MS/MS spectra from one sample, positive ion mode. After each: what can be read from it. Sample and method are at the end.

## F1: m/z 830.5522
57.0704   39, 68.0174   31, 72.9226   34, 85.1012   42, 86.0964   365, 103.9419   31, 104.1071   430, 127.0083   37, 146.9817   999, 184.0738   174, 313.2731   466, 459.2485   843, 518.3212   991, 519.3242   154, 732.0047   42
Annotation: Tentative composition C42H82NNaO11P+. Elutes at 7.5 min.
Peak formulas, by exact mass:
  518.3212 = C24H50NNaO7P+
  313.2731 = C19H37O3+
  146.9817 = C2H5NaO4P+
  104.1071 = C5H14NO+
  86.0964 = C5H12N+
  85.1012 = C6H13+
Structure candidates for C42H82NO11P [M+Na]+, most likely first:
  CCCCCCCCCCCCCCCC(=O)OCC(COP(=O)([O-])OCC[N+](C)(C)C)OC(=O)CCCCCCCC1OOC(CCCCCCCC)O1, p=0.08
  other, p=0.92

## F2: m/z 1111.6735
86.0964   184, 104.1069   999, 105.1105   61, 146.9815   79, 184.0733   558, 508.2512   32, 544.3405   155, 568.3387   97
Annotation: By mass alone: 104.1069 C5H14NO+, 86.0964 C5H12N+. Elutes at 7.4 min.

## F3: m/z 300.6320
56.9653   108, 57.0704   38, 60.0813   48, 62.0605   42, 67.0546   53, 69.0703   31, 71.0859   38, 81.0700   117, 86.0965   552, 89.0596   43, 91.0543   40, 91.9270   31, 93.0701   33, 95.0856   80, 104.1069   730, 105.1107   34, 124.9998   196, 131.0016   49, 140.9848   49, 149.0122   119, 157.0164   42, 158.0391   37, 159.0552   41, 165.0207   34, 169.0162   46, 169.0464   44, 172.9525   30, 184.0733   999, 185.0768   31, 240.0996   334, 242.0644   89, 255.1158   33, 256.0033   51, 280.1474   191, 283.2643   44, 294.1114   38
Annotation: By mass alone: 95.0856 C7H11+, 86.0965 C5H12N+, 81.0700 C6H9+, 67.0546 C5H7+. Elutes at 7.4 min.

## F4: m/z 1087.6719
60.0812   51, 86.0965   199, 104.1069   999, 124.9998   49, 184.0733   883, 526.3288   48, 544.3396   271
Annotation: Tentative composition C56H101N2O14P2+. Elutes at 7.4 min.
Peak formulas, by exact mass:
  184.0733 = C5H15NO4P+
  124.9998 = C2H6O4P+
  104.1069 = C5H14NO+
  86.0965 = C5H12N+
  60.0812 = C3H10N+

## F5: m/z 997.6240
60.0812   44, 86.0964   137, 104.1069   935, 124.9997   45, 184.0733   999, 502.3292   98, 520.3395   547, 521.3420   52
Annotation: By mass alone: 104.1069 C5H14NO+, 86.0964 C5H12N+. Elutes at 7.4 min.

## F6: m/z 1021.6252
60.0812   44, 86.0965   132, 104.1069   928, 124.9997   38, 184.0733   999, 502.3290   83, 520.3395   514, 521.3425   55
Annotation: By mass alone: 104.1069 C5H14NO+, 86.0965 C5H12N+. Elutes at 7.4 min.

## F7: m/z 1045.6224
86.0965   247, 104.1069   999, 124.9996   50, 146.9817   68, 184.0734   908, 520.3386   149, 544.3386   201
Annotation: By mass alone: 104.1069 C5H14NO+, 86.0965 C5H12N+. Elutes at 7.4 min.

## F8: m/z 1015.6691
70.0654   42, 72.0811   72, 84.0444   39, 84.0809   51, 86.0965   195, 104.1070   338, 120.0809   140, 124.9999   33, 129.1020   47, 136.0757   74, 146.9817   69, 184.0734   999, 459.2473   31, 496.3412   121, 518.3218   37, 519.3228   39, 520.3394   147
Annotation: Tentatively the lipid LPC 17:1 (C25H50NO7P, [2M+H]+). This ion alone may not settle the call. Elutes at 7.4 min.
Peak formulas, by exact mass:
  184.0734 = C5H15NO4P+
  136.0757 = C8H10NO+
  129.1020 = C6H13N2O+
  120.0809 = C8H10N+
  104.1070 = C5H14NO+
  86.0965 = C5H12N+
  84.0809 = C5H10N+
  72.0811 = C4H10N+
  70.0654 = C4H8N+

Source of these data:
Species: Homo sapiens
MS platform: Q Exactive
Extract: 80% ethanol
Material: serum (NIST SRM 1950)
Method: C18 Polar column, Q Exactive, LC-MS/MS
Dose: dilution factor 1
Data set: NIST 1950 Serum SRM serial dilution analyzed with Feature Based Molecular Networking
